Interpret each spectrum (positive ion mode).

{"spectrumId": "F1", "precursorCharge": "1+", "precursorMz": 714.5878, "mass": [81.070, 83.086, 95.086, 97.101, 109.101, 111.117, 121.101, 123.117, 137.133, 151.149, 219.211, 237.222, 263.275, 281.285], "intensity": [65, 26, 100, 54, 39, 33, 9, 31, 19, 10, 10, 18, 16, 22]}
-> Tentatively 2,3-diacetyloxypropyl 12-hexadecanoyloxyoctadecanoate, CCCCCCCCCCCCCCCC(=O)OC(CCCCCC)CCCCCCCCCCC(=O)OCC(COC(C)=O)OC(C)=O or a related isomer (C41H76O8, [M+NH4]+). Retention time: 11.5 min.
Assigned peaks: 81.070 = C6H9+; 83.086 = C6H11+; 95.086 = C7H11+; 97.101 = C7H13+; 109.101 = C8H13+; 111.117 = C8H15+; 121.101 = C9H13+; 123.117 = C9H15+; 137.133 = C10H17+; 151.149 = C11H19+; 219.211 = C16H27+; 237.222 = C16H29O+; 281.285 = C19H37O+

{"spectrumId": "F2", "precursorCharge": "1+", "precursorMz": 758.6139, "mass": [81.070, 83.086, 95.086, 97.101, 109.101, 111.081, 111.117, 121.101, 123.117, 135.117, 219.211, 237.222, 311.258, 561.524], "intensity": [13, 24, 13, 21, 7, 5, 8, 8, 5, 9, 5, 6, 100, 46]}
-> Ranked ion formulas (unconfirmed): C43H84NO9+ (100% of fragment height). If right, neutral C43H83NO9, [M+H]+. If C43H84NO9+: main product ions: 561.524 C37H69O3+, 311.258 C19H35O3+, 237.222 C16H29O+, 219.211 C16H27+, 135.117 C10H15+, 123.117 C9H15+, 121.101 C9H13+, 111.117 C8H15+, 111.081 C7H11O+, 109.101 C8H13+, 97.101 C7H13+, 95.086 C7H11+, 83.086 C6H11+, 81.070 C6H9+. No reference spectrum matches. Retention time: 11.6 min.

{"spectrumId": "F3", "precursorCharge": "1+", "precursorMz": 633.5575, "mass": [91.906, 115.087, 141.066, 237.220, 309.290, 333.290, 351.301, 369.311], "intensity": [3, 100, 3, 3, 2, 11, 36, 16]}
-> C39H73N2O4+; most likely C39H72N2O4 as [M+H]+. No structure assigned. Likely class: Carboxylic acids and derivatives. Retention time: 12.2 min.
Possible structures for C39H72N2O4 [M+H]+ (probability): CCCCCCCCC=CCCCCCCCC(=O)OC(CCCCCCCCCCCCC)CC(=O)NC1CCCNC1=O (in silico) 0.21; other 0.79
Assigned peaks: 115.087 = C5H11N2O+; 333.290 = C21H37N2O+; 351.301 = C21H39N2O2+; 369.311 = C21H41N2O3+

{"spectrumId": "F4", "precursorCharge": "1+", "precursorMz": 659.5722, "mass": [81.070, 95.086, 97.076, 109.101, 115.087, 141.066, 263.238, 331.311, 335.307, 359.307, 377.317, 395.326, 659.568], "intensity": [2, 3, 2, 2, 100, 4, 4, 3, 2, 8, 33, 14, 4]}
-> Best ion formula, uncertain: C41H75N2O4+. Another ion of the same compound would help confirm this. Retention time: 12.2 min.
Assigned peaks: 115.087 = C5H11N2O+; 141.066 = C6H9N2O2+; 359.307 = C23H39N2O+; 377.317 = C23H41N2O2+; 395.326 = C23H43N2O3+; 659.568 = C41H75N2O4+ precursor

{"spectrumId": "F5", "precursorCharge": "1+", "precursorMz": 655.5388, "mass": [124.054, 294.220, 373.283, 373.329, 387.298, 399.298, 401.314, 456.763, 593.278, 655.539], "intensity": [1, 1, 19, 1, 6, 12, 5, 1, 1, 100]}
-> C39H72N2NaO4+; most likely C39H72N2O4 as [M+Na]+. No structure assigned. Another ion of the same compound would help confirm this. Retention time: 12.2 min.
Assigned peaks: 373.283 = C21H38N2NaO2+; 387.298 = C22H40N2NaO2+; 399.298 = C23H40N2NaO2+; 401.314 = C23H42N2NaO2+; 655.539 = C39H72N2NaO4+ precursor

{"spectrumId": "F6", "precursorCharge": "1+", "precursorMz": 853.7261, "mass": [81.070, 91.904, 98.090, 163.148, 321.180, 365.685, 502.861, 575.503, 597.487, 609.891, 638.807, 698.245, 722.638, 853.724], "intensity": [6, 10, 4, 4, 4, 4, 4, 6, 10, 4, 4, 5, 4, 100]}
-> Best ion formula, uncertain: C53H98NaO6+. Retention time: 12.4 min.

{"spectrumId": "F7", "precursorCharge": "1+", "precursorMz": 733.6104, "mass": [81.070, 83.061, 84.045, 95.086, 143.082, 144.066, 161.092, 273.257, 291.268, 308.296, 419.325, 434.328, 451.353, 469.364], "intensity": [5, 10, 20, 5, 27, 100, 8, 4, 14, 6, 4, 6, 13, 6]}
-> Low-mass fragments fit 161.092 C6H13N2O3+, 144.066 C6H10NO3+, 143.082 C6H11N2O2+, 95.086 C7H11+, 84.045 C4H6NO+, 83.061 C4H7N2+, 81.070 C6H9+. Ranked ion formulas (unconfirmed): C44H81N2O6+ (98% of fragment height). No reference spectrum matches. Retention time: 12.4 min.

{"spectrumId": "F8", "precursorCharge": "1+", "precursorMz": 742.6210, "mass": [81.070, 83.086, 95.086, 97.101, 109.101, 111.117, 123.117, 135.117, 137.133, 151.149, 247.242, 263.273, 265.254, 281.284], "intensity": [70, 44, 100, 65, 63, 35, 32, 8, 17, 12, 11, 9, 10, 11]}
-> Best ion formula, uncertain: C43H84NO8+. Retention time: 12.5 min.
Assigned peaks: 81.070 = C6H9+; 83.086 = C6H11+; 95.086 = C7H11+; 97.101 = C7H13+; 109.101 = C8H13+; 111.117 = C8H15+; 123.117 = C9H15+; 135.117 = C10H15+; 137.133 = C10H17+; 151.149 = C11H19+; 247.242 = C18H31+; 263.273 = C19H35+; 265.254 = C18H33O+; 281.284 = C19H37O+

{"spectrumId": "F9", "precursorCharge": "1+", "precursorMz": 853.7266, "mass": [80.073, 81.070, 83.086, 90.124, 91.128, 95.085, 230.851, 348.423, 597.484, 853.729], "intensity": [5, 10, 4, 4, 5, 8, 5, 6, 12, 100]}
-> C53H98NaO6+; most likely C53H98O6 as [M+Na]+. No structure assigned. Likely class: Glycerolipids. A better scan would help confirm this. Retention time: 13.0 min.
Assigned peaks: 81.070 = C6H9+; 83.086 = C6H11+; 95.085 = C7H11+; 597.484 = C37H66NaO4+; 853.729 = C53H98NaO6+ precursor

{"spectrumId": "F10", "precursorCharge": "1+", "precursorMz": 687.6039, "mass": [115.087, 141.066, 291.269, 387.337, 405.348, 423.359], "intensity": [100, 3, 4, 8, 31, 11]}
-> Best ion formula, uncertain: C43H79N2O4+. Retention time: 13.6 min.
Assigned peaks: 115.087 = C5H11N2O+; 291.269 = C20H35O+; 387.337 = C25H43N2O+; 405.348 = C25H45N2O2+; 423.359 = C25H47N2O3+

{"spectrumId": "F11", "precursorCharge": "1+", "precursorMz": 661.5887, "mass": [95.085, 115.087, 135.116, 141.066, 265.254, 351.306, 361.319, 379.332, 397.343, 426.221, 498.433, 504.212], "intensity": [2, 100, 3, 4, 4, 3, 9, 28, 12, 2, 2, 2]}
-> C41H77N2O4+; most likely C41H76N2O4 as [M+H]+. No structure assigned. Retention time: 13.7 min.
Possible structures for C41H76N2O4 [M+H]+ (probability): CCCCCCCCC=CCCCCCCCC(=O)OC(CCCCCCCCCCCCCCC)CC(=O)NC1CCCNC1=O (in silico) 0.12; other 0.88
Assigned peaks: 115.087 = C5H11N2O+; 265.254 = C18H33O+; 379.332 = C23H43N2O2+; 397.343 = C23H45N2O3+

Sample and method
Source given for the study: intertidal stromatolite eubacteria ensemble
Mass spectrometer: Q Exactive
Study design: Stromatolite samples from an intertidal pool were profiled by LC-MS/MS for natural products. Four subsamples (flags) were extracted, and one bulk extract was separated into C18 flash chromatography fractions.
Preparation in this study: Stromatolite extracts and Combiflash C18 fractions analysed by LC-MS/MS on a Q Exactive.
Setting: intertidal pool
Dataset: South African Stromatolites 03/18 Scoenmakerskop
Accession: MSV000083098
